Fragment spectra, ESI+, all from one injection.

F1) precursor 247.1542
strong (>30%): 108.0890 113.0598 [C6H9O2+] 123.1169 [C9H15+] 124.1203
medium (5-30%): 107.0856 [C8H11+] 131.0703 [C6H11O3+] 152.1153 170.1267
weak (<5%): 81.0701 [C6H9+] 93.0701 94.0733 99.0442 109.1014 [C8H13+] 124.0872 133.1012 [C10H13+] 134.1049 151.1115 [C10H15O+]
Annotation: Likely formula C12H22O5 ([M+H]+, ion C12H23O5+). Retention time: 6.1 min.

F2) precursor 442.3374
strong (>30%): 117.0911 [C6H13O2+] 175.1330 [C9H19O3+]
medium (5-30%): 115.0755 [C6H11O2+] 233.1749 [C12H25O4+] 251.1857 [C12H27O5+] 425.3112 [C21H45O8+]
weak (<5%): 99.0805 101.0961
Annotation: Likely PPG (7), CC(O)COC(C)COC(C)COC(C)COC(C)COC(C)COC(C)CO (C21H44O8, [M+NH4]+). Class: Organooxygen compounds. Retention time: 7.1 min.
Ranked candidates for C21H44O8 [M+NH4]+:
  PPG (7), CC(O)COC(C)COC(C)COC(C)COC(C)COC(C)COC(C)CO (0.76)
  CC(O)COCC(C)OCC(C)OCC(C)OCC(C)OCC(C)OCC(C)O (0.04)
  not listed (0.20)

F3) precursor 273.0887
strong (>30%): 175.0157 [C6H8O4P+] 187.0157 [C7H8O4P+] 215.0469 [C9H12O4P+]
medium (5-30%): 98.9843 [H4O4P+] 115.0542 [C9H7+] 117.0700 [C9H9+] 205.0260 [C7H10O5P+]
weak (<5%): 99.0804 107.0494 197.0366
Annotation: Ion formula probably C12H18O5P+. Retention time: 7.1 min.

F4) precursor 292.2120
strong (>30%): 113.0597 [C6H9O2+] 123.1169 [C9H15+] 159.0655 [C7H11O4+]
medium (5-30%): 81.0700 [C6H9+] 83.0492 [C5H7O+] 97.0649 [C6H9O+] 99.0441 [C5H7O2+] 99.0798 [C6H11O+] 101.0596 [C5H9O2+] 107.0855 [C8H11+] 109.0652 [C7H9O+] 109.1007 [C8H13+] 117.0555 [C5H9O3+] 127.0756 [C7H11O2+] 131.0703 [C6H11O3+] 134.0717 141.0909 [C8H13O2+] 151.1120 [C10H15O+] 159.1173 [C12H15+] 161.0960 [C11H13O+] 191.1038 199.1326 [C11H19O3+] 211.1120 215.0914 233.0959 233.1538 247.1535 [C12H23O5+] 251.1257
weak (<5%): 115.9989 213.7841
Annotation: Ion formula probably C14H30NO5+. Retention time: 6.0 min.

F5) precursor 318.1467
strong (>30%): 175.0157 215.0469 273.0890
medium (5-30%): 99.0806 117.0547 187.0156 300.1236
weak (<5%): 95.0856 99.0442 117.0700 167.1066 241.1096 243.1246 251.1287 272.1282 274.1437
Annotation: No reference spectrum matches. Candidate ion formulas, none certain: C14H25NO5P+ (78% of fragment height). Top candidate: [M+H]+ of C14H24NO5P. Under C14H25NO5P+: main product ions: 273.0890 C12H18O5P+, 215.0469 C9H12O4P+, 187.0156 C7H8O4P+, 175.0157 C6H8O4P+, 117.0700 C9H9+, 99.0806 C6H11O+, 99.0442 C5H7O2+. Losses from the precursor: C2H7N to 273.0890. Retention time: 7.0 min.

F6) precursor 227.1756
strong (>30%): 100.1121 [C6H14N+] 209.1663 227.1761 [C12H23N2O2+ (precursor)]
weak (<5%): 83.0857 [C6H11+] 90.9768 93.0701 107.0855 [C8H11+] 109.1013 [C8H13+] 121.1013 [C9H13+] 123.0806 [C8H11O+] 133.1013 135.1168 149.0962 149.1326 163.1485 191.1430
Annotation: Tentatively 1,8-diazacyclotetradecane-2,7-dione, O=C1CCCCC(=O)NCCCCCCN1 (C12H22N2O2, [M+H]+). Retention time: 7.2 min.
Ranked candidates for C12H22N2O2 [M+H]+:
  1,8-diazacyclotetradecane-2,7-dione, O=C1CCCCC(=O)NCCCCCCN1 (0.61)
  not listed (0.39)

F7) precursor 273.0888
strong (>30%): 175.0156 [C6H8O4P+] 187.0155 [C7H8O4P+] 215.0469 [C9H12O4P+]
medium (5-30%): 98.9842 [H4O4P+] 99.0805 [C6H11O+] 117.0699 [C9H9+] 205.0262 [C7H10O5P+] 273.0881 [C12H18O5P+ (precursor)]
weak (<5%): 95.0492 115.0543
Annotation: Ion formula probably C12H18O5P+. Retention time: 6.9 min.

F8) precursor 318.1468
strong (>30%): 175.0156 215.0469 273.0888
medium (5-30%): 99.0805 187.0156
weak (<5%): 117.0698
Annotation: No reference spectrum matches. Candidate ion formulas, none certain: C14H25NO5P+ (97% of fragment height); C19H21NNaO2+ (97% of fragment height). Top candidate: [M+H]+ of C14H24NO5P. Under C14H25NO5P+: peaks explained: 273.0888 C12H18O5P+, 215.0469 C9H12O4P+, 187.0156 C7H8O4P+, 175.0156 C6H8O4P+, 99.0805 C6H11O+. Losses from the precursor: C2H7N to 273.0888. Retention time: 7.2 min.

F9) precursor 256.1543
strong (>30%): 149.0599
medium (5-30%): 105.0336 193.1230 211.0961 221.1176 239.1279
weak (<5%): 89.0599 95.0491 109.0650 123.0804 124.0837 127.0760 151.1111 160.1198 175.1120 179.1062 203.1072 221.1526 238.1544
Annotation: Likely formula C13H18O4 ([M+NH4]+, ion C13H22NO4+). Much of the strong signal is not assigned to this ion. Retention time: 5.8 min.

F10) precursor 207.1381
strong (>30%): 107.0856 [C8H11+] 147.1169 [C11H15+] 149.0962 [C10H13O+] 151.0326 189.1274 [C13H17O+] 207.1381 [C13H19O2+ (precursor)]
medium (5-30%): 80.9482 85.0649 [C5H9O+] 91.0542 [C7H7+] 93.0702 [C7H9+] 95.0492 [C6H7O+] 105.0700 [C8H9+] 109.0651 [C7H9O+] 111.0443 [C6H7O2+] 111.0806 [C7H11O+] 119.0856 [C9H11+] 121.1013 [C9H13+] 123.0804 [C8H11O+] 123.1172 [C9H15+] 131.0857 [C10H11+] 133.1013 [C10H13+] 137.0598 [C8H9O2+] 145.1013 [C11H13+] 147.0806 [C10H11O+] 151.0759 [C9H11O2+] 161.0963 [C11H13O+] 161.1328 [C12H17+] 165.0905 [C10H13O2+] 165.1278 [C11H17O+] 171.1170 [C13H15+] 175.0758 179.1426 [C12H19O+] 189.0913
weak (<5%): 97.0651 [C6H9O+] 149.0600 [C9H9O2+] 163.1118 [C11H15O+]
Annotation: The ion is C13H19O2+. Retention time: 6.9 min.

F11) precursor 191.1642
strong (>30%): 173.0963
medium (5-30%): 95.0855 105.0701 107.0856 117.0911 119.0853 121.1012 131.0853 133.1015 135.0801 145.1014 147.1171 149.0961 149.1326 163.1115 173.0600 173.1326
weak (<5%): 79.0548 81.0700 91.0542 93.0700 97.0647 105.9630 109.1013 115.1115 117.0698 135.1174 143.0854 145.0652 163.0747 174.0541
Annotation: Likely formula C10H22O3 ([M+H]+, ion C10H23O3+). Much of the strong signal is not assigned to this ion. Retention time: 6.9 min.

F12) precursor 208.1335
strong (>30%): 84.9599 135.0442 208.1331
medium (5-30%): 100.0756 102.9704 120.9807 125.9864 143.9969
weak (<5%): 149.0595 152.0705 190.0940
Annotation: The ion is C12H18NO2+. Retention time: 6.5 min.

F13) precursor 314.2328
strong (>30%): 117.0547 [C5H9O3+]
medium (5-30%): 99.0442 [C5H7O2+] 135.0806 [C9H11O+] 149.0959 [C10H13O+] 153.0910 [C9H13O2+] 175.0152 215.0469 233.1529 [C15H21O2+] 251.1644 [C15H23O3+] 261.1490 269.1390 269.1733 279.1604 297.1703
weak (<5%): 80.9480 83.0495 [C5H7O+] 95.0855 [C7H11+] 107.0854 [C8H11+] 109.0651 [C7H9O+] 109.1012 121.1014 [C9H13+] 145.1017 147.1167 159.1169 167.1072 [C10H15O2+] 173.1333 177.0918 179.1062 187.0157 195.1020 201.1297 215.1430 219.1388 [C14H19O2+] 243.1389
Annotation: Ion formula probably C17H32NO4+. Retention time: 6.9 min.

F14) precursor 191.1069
strong (>30%): 109.0650 [C7H9O+] 145.1013 [C11H13+] 173.0598 191.1064 [C12H15O2+ (precursor)]
medium (5-30%): 91.0546 [C7H7+] 105.0701 [C8H9+] 117.0700 [C9H9+] 119.0854 [C9H11+] 131.0854 [C10H11+] 133.1013 [C10H13+] 145.0650 [C10H9O+] 147.1169 [C11H15+] 163.0753 [C10H11O2+] 163.1121 [C11H15O+] 173.0954 [C12H13O+] 173.1327
weak (<5%): 107.0856 115.0545 [C9H7+] 135.0806 149.0959 [C10H13O+]
Annotation: The ion is C12H15O2+. Retention time: 6.2 min.

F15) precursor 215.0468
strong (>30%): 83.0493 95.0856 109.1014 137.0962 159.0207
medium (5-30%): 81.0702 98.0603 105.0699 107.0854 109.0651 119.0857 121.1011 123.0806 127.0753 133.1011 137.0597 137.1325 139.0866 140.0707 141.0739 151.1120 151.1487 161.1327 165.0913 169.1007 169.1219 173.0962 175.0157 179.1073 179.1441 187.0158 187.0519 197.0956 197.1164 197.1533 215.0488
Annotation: The ion is C9H12O4P+. This scan alone may not settle the call. Retention time: 7.0 min.

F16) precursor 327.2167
strong (>30%): 131.0856 [C10H11+] 132.0891 222.1362 268.1414 291.1955 [C18H27O3+] 327.2152 [C18H31O5+ (precursor)]
medium (5-30%): 79.0544 [C6H7+] 80.9480 81.0701 [C6H9+] 91.0544 [C7H7+] 93.0701 [C7H9+] 95.0493 [C6H7O+] 95.0860 [C7H11+] 97.0649 [C6H9O+] 98.9844 99.0805 [C6H11O+] 105.0699 [C8H9+] 109.0650 [C7H9O+] 109.1012 [C8H13+] 121.0650 [C8H9O+] 121.1011 [C9H13+] 123.0805 [C8H11O+] 125.0960 [C8H13O+] 139.1118 [C9H15O+] 143.0857 [C11H11+] 145.1013 [C11H13+] 147.0804 [C10H11O+] 149.0962 [C10H13O+] 221.1326 223.1330 [C13H19O3+] 225.1484 [C13H21O3+] 237.1480 [C14H21O3+] 241.1443 [C13H21O4+] 249.1485 [C15H21O3+] 267.1386 273.1852 [C18H25O2+]
Annotation: Ion formula probably C18H31O5+. Retention time: 6.2 min.
Ranked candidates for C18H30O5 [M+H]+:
  9-epi-9-E1t-PhytoP, CCC1C(O)CC(=O)C1C=CC(O)CCCCCCCC(=O)O (0.04)
  16-D1c-PhytoP, CCC(O)C=CC1C(=O)CC(O)C1CCCCCCCC(=O)O (0.04)
  not listed (0.92)

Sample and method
Instrument: Q Exactive
Run details: run type: blank
Title: Moorea2021 Diel PearlJam Recharge
Tags: Coral reefs, DOM
Accession: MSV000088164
